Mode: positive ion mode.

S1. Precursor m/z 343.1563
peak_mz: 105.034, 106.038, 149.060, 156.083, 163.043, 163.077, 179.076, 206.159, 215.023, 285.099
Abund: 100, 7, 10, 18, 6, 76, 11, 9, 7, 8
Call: Tentatively Di(propylene glycol) dibenzoate, CC(COCC(C)OC(=O)c1ccccc1)OC(=O)c1ccccc1 or a related isomer (C20H22O5, [M+H]+). Retention time: 5.0 min.
Possible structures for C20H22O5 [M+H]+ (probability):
  Di(propylene glycol) dibenzoate, CC(COCC(C)OC(=O)c1ccccc1)OC(=O)c1ccccc1 0.42
  3-(2-benzoyloxypropoxy)propyl benzoate, CC(COCCCOC(=O)c1ccccc1)OC(=O)c1ccccc1 0.12
  3-(3-benzoyloxypropoxy)propyl benzoate, O=C(OCCCOCCCOC(=O)c1ccccc1)c1ccccc1 0.11
  2-(2-benzoyloxypropoxy)propyl benzoate, CC(COC(=O)c1ccccc1)OCC(C)OC(=O)c1ccccc1 0.10
  something else 0.25
Peaks:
  163.077 C10H11O2+
  149.060 C9H9O2+
  105.034 C7H5O+

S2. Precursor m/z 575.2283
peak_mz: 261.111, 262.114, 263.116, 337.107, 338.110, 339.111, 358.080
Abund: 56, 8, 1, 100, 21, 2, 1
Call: Ion formula probably C31H36NaO9+. Retention time: 4.7 min.

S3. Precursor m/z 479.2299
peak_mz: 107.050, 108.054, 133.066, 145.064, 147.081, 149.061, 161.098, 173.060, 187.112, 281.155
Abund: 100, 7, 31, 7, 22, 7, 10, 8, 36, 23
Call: Likely formula C25H34O9 ([M+H]+, ion C25H35O9+). Retention time: 3.6 min.
Possible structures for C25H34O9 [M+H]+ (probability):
  OCC1OC(OC(CCc2ccc(O)cc2)CC(O)CCc2ccc(O)cc2)C(O)C(O)C1O 0.23
  something else 0.77
Peaks:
  281.155 C19H21O2+
  187.112 C13H15O+
  173.060 C11H9O2+
  161.098 C11H13O+
  149.061 C9H9O2+
  147.081 C10H11O+
  145.064 C10H9O+
  133.066 C9H9O+
  107.050 C7H7O+

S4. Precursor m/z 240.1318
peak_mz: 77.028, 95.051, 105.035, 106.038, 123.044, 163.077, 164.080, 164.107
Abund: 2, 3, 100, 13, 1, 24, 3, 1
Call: Ranked ion formulas (unconfirmed): C11H18N3O3+ 0.13. Retention time: 4.5 min.

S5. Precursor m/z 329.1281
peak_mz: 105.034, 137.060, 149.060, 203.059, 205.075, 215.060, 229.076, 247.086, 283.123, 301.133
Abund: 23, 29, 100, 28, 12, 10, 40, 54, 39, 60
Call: Losses from the precursor: CO to 301.133, CH2O2 to 283.123. Ranked ion formulas (unconfirmed): C21H17N2O2+ 0.79; C13H21N4O4S+ 0.08. If right, neutral C21H16N2O2, [M+H]+. If C21H17N2O2+: peaks explained: 301.133 C20H17N2O+, 283.123 C20H15N2+, 247.086 C16H11N2O+, 229.076 C16H9N2+, 205.075 C14H9N2+, 149.060 C9H9O2+, 137.060 C8H9O2+, 105.034 C7H5O+. Retention time: 3.4 min.

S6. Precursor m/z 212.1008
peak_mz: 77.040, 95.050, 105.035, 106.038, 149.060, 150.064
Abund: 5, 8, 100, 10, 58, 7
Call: Likely 2-(2-Hydroxyethoxy)ethyl benzoate, O=C(OCCOCCO)c1ccccc1 (C11H14O4, [M+H]+). The selected precursor is its M+1 isotope peak. Retention time: 3.7 min.

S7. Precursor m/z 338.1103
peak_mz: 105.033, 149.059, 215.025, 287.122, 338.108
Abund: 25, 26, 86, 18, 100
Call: Ion formula probably C18H18NaO5+. The selected precursor is its M+1 isotope peak. Retention time: 4.7 min.

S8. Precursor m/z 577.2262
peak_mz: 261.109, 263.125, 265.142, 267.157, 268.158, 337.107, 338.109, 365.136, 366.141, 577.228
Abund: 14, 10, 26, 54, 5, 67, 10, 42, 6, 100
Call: Tentatively Ssioriside, COc1cc(CC(CO)C(COC2OCC(O)C(O)C2O)Cc2cc(OC)c(O)c(OC)c2)cc(OC)c1O or a related isomer (C27H38O12, [M+Na]+). This ion alone may not settle the call. Retention time: 3.5 min.
Peaks:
  577.228 precursor
  365.136 C20H22NaO5+
  337.107 C18H18NaO5+
  261.109 C13H18NaO4+

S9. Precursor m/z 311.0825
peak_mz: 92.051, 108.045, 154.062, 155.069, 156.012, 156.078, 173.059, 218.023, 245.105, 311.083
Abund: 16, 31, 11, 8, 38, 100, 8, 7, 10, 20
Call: Likely Sulfadimethoxine, COc1cc(NS(=O)(=O)c2ccc(N)cc2)nc(OC)n1 (C12H14N4O4S, [M+H]+). Retention time: 3.9 min.
Possible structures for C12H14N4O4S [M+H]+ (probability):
  Sulfadimethoxine, COc1cc(NS(=O)(=O)c2ccc(N)cc2)nc(OC)n1 0.79
  sulphamoprine, COc1cc(OC)nc(NS(=O)(=O)c2ccc(N)cc2)n1 0.09
  Sulfadoxine, COc1ncnc(NS(=O)(=O)c2ccc(N)cc2)c1OC 0.05
  something else 0.07
Peaks:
  311.083 precursor
  245.105 C12H13N4O2+ (H2O2S lost)
  218.023 C6H8N3O4S+ (piece *S(=O)(=O)Nc1cc(OC)nc(OC)n1)
  156.078 C6H10N3O2+ (piece *Nc1cc(OC)nc(OC)n1)
  156.012 C6H6NO2S+ (piece *S(=O)(=O)c1ccc(N)cc1)
  155.069 C8H11O3+
  154.062 C6H8N3O2+ (piece *Nc1cc(OC)nc(OC)n1)
  108.045 C6H6NO+
  92.051 C6H6N+ (piece *c1ccc(N)cc1)

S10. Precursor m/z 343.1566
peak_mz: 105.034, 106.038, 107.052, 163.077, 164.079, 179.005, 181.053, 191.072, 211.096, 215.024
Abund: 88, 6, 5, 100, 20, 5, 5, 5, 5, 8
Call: Tentatively Di(propylene glycol) dibenzoate, CC(COCC(C)OC(=O)c1ccccc1)OC(=O)c1ccccc1 (C20H22O5, [M+H]+). Retention time: 4.0 min.
Possible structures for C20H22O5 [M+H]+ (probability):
  Di(propylene glycol) dibenzoate, CC(COCC(C)OC(=O)c1ccccc1)OC(=O)c1ccccc1 0.60
  2-(2-benzoyloxypropoxy)propyl benzoate, CC(COC(=O)c1ccccc1)OCC(C)OC(=O)c1ccccc1 0.11
  3-(3-benzoyloxypropoxy)propyl benzoate, O=C(OCCCOCCCOC(=O)c1ccccc1)c1ccccc1 0.10
  2-(1-benzoyloxypropan-2-yloxy)propyl benzoate, CC(COC(=O)c1ccccc1)OC(C)COC(=O)c1ccccc1 0.09
  something else 0.10
Peaks:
  211.096 C11H15O4+
  191.072 C11H11O3+
  163.077 C10H11O2+
  105.034 C7H5O+

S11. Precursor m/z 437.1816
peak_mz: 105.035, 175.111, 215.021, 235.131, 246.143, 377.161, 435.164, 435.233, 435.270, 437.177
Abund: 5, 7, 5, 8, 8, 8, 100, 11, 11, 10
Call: Likely formula C20H30O9 ([M+Na]+, ion C20H30NaO9+). Retention time: 4.8 min.

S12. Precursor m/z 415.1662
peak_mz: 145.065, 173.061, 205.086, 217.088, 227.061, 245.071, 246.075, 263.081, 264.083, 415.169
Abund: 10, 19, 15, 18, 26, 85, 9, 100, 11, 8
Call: Likely metal adduct ion. Retention time: 3.5 min.

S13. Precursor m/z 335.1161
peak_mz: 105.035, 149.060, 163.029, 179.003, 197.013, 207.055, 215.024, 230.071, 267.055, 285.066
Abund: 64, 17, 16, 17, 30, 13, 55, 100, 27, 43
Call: Likely metal adduct ion. Retention time: 3.7 min.

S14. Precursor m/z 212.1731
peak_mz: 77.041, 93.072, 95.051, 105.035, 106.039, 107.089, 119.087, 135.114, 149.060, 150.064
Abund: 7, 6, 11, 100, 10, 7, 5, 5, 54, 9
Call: Ion formula probably C13H23O2+. The selected precursor is its M+1 isotope peak. Retention time: 4.5 min.

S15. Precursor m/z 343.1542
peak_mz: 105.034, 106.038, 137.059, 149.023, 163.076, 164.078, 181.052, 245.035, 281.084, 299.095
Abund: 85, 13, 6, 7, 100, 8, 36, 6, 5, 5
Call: Tentatively Di(propylene glycol) dibenzoate, CC(COCC(C)OC(=O)c1ccccc1)OC(=O)c1ccccc1 (C20H22O5, [M+H]+). Retention time: 3.4 min.
Possible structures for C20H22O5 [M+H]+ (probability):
  Di(propylene glycol) dibenzoate, CC(COCC(C)OC(=O)c1ccccc1)OC(=O)c1ccccc1 0.59
  2-(2-benzoyloxypropoxy)propyl benzoate, CC(COC(=O)c1ccccc1)OCC(C)OC(=O)c1ccccc1 0.11
  3-(3-benzoyloxypropoxy)propyl benzoate, O=C(OCCCOCCCOC(=O)c1ccccc1)c1ccccc1 0.10
  2-(1-benzoyloxypropan-2-yloxy)propyl benzoate, CC(COC(=O)c1ccccc1)OC(C)COC(=O)c1ccccc1 0.09
  something else 0.11
Peaks:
  299.095 C17H15O5+ (C3H8 lost)
  281.084 C17H13O4+ (C3H10O lost)
  181.052 C9H9O4+
  163.076 C10H11O2+
  149.023 C8H5O3+
  137.059 C8H9O2+
  105.034 C7H5O+

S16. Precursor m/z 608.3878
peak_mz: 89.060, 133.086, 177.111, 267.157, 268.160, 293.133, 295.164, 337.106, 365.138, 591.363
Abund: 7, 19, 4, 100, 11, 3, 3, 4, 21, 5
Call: Tentatively HO-PEG13-OH, OCCOCCOCCOCCOCCOCCOCCOCCOCCOCCOCCOCCOCCO (C26H54O14, [M+NH4]+). Retention time: 3.4 min.
Possible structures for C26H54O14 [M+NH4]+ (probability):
  HO-PEG13-OH, OCCOCCOCCOCCOCCOCCOCCOCCOCCOCCOCCOCCOCCO 0.69
  something else 0.31
Peaks:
  591.363 C26H55O14+ (NH3 lost)
  267.157 C15H23O4+
  177.111 C8H17O4+
  133.086 C6H13O3+
  89.060 C4H9O2+

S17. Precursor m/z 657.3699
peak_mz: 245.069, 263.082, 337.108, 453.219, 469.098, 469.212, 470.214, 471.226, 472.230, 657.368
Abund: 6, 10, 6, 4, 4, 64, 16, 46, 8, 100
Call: Ion formula probably C28H58NaO15+. This ion alone may not settle the call. Retention time: 3.5 min.

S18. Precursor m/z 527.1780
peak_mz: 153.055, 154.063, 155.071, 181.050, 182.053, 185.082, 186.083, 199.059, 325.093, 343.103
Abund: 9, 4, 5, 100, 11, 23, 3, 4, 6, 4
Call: Tentatively COc1cc(C(=O)OCC2OC(Oc3cc(OC)c(OC)c(OC)c3)C(O)C(O)C2O)cc(OC)c1O or a related isomer (C24H30O13, [M+H]+). Likely class: Tannins. Retention time: 3.8 min.
Possible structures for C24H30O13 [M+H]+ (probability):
  COc1cc(C(=O)OCC2OC(Oc3cc(OC)c(OC)c(OC)c3)C(O)C(O)C2O)cc(OC)c1O 0.12
  COc1cc(OC)c(OC2OC(COC(=O)c3cc(OC)c(O)c(OC)c3)C(O)C(O)C2O)c(OC)c1 (in silico) 0.04
  something else 0.84
Peaks:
  325.093 C15H17O8+
  199.059 C9H11O5+
  185.082 C9H13O4+
  181.050 C9H9O4+
  155.071 C8H11O3+
  153.055 C8H9O3+

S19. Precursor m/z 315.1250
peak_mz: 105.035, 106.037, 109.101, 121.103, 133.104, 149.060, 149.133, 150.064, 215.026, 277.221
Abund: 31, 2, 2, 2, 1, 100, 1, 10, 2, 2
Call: Likely Diethylene glycol dibenzoate, O=C(OCCOCCOC(=O)c1ccccc1)c1ccccc1 or a close isomer (C18H18O5, [M+H]+). Retention time: 4.7 min.
Possible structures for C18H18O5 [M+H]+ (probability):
  Diethylene glycol dibenzoate, O=C(OCCOCCOC(=O)c1ccccc1)c1ccccc1 0.48
  something else 0.52
Peaks:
  149.060 C9H9O2+
  105.035 C7H5O+

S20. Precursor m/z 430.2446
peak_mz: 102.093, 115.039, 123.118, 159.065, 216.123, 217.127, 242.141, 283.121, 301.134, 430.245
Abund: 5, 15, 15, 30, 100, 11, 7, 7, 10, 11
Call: Likely COC(=O)CCC(=O)OCCN1C(C)(C)CC(OC(=O)CCC(=O)OC)CC1(C)C (C21H35NO8, [M+H]+). Retention time: 3.4 min.
Possible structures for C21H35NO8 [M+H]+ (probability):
  COC(=O)CCC(=O)OCCN1C(C)(C)CC(OC(=O)CCC(=O)OC)CC1(C)C 0.77
  something else 0.23
Peaks:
  430.245 precursor
  283.121 C14H19O6+
  242.141 C12H20NO4+
  216.123 C10H18NO4+
  159.065 C7H11O4+ (piece *CCOC(=O)CCC(=O)OC)
  123.118 C9H15+
  115.039 C5H7O3+ (piece *C(=O)CCC(=O)OC)
  102.093 C5H12NO+

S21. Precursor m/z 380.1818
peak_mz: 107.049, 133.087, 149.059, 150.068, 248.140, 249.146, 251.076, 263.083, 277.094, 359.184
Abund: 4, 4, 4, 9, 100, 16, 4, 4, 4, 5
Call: Likely CCCCCC(=O)Cc1cnc2ccn(C3OC(CO)C(O)C3O)c(=O)n12 (C18H25N3O6, [M+H]+). Retention time: 3.6 min.
Possible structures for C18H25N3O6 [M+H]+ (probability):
  CCCCCC(=O)Cc1cnc2ccn(C3OC(CO)C(O)C3O)c(=O)n12 0.75
  something else 0.25
Peaks:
  263.083 C16H11N2O2+
  248.140 C13H18N3O2+ (piece *n1ccc2ncc(CC(=O)CCCCC)n2c1=O)
  133.087 C6H13O3+

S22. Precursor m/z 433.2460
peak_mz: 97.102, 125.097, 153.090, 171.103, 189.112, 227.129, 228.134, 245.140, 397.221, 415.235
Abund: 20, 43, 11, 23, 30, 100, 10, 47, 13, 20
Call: Reads as magnesium adduct ion (MgC18H39N3O5S+). Retention time: 4.9 min.

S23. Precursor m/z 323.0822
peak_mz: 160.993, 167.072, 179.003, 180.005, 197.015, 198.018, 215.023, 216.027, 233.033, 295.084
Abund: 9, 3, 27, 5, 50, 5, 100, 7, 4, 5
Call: Ranked ion formulas (unconfirmed): C13H15N4O4S+ 0.43. Retention time: 4.7 min.

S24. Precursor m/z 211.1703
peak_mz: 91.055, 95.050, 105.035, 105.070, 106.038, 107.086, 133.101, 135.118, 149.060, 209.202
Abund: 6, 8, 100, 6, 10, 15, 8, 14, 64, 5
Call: The ion is C13H23O2+. Retention time: 4.4 min.

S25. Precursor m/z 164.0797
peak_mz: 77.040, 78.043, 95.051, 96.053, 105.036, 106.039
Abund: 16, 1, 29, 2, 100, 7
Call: Ion formula probably C10H11O2+. The selected precursor is its M+1 isotope peak. Retention time: 4.5 min.

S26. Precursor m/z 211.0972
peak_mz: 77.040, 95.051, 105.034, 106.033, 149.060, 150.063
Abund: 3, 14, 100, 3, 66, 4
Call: Likely 2-(2-Hydroxyethoxy)ethyl benzoate, O=C(OCCOCCO)c1ccccc1 (C11H14O4, [M+H]+). Retention time: 4.2 min.
Possible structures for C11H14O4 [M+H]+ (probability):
  2-(2-Hydroxyethoxy)ethyl benzoate, O=C(OCCOCCO)c1ccccc1 0.76
  something else 0.24
Peaks:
  149.060 C9H9O2+ (piece *CCOC(=O)c1ccccc1)
  105.034 C7H5O+ benzoyl
  95.051 C6H7O+

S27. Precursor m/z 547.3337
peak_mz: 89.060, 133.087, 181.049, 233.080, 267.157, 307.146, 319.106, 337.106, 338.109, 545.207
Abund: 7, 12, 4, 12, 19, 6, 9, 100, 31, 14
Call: The ion is C24H51O13+. A better scan would help confirm this. Some main peaks are unassigned, so the spectrum may be mixed. Retention time: 3.3 min.

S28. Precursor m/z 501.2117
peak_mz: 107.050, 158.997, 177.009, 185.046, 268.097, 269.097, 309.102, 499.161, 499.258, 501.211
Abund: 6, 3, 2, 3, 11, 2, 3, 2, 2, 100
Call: Likely formula C25H34O9 ([M+Na]+, ion C25H34NaO9+). A better scan would help confirm this. Retention time: 3.6 min.
Possible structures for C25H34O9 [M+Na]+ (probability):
  OCC1OC(OC(CCc2ccc(O)cc2)CC(O)CCc2ccc(O)cc2)C(O)C(O)C1O 0.41
  something else 0.59
Peaks:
  501.211 precursor
  185.046 C8H9O5+
  107.050 C7H7O+

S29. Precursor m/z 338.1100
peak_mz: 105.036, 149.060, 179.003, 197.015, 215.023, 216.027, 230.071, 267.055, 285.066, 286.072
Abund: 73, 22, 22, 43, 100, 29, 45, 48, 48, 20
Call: Ion formula probably C18H18NaO5+. The selected precursor is its M+1 isotope peak. Retention time: 3.8 min.

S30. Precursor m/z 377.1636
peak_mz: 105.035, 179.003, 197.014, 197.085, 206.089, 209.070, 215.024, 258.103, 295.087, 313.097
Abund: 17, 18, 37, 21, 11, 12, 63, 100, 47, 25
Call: Ranked ion formulas (unconfirmed): C18H25N4O3S+ 0.10. Retention time: 4.6 min.

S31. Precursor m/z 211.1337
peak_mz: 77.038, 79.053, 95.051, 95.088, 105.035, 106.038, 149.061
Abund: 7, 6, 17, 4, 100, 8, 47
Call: Likely formula C12H18O3 ([M+H]+, ion C12H19O3+). A better scan would help confirm this. Retention time: 5.0 min.
Peaks:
  149.061 C9H9O2+ (C3H10O lost)
  105.035 C7H5O+
  95.051 C6H7O+
  79.053 C6H7+
  77.038 C6H5+

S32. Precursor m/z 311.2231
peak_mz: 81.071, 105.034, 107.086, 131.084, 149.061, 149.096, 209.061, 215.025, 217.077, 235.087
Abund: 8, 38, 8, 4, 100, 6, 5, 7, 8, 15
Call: The ion is C18H31O4+. A better scan would help confirm this. Retention time: 5.0 min.
Peaks:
  149.096 C10H13O+
  149.061 C9H9O2+
  131.084 C10H11+
  107.086 C8H11+
  105.034 C7H5O+
  81.071 C6H9+

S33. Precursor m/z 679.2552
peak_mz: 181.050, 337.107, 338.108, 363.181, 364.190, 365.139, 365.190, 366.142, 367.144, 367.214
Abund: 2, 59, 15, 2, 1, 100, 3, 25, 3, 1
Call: Ranked ion formulas (unconfirmed): C33H43O15+ 0.15; C40H39O10+ 0.11. Retention time: 4.1 min.

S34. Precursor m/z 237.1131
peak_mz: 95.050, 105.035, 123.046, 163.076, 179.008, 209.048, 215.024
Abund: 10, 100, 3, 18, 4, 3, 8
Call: Likely formula C13H16O4 ([M+H]+, ion C13H17O4+). A better scan would help confirm this. Retention time: 4.8 min.
Peaks:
  163.076 C10H11O2+ (C3H6O2 lost)
  105.035 C7H5O+
  95.050 C6H7O+

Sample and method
Organism: Homo sapiens
MS platform: maXis
Preparation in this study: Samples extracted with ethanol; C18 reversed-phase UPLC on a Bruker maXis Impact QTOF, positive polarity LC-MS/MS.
Method: C18 RP-UPLC maXis Impact positive mode
Clinical group: healthy late preterm infant
Material: skin swab
Keywords: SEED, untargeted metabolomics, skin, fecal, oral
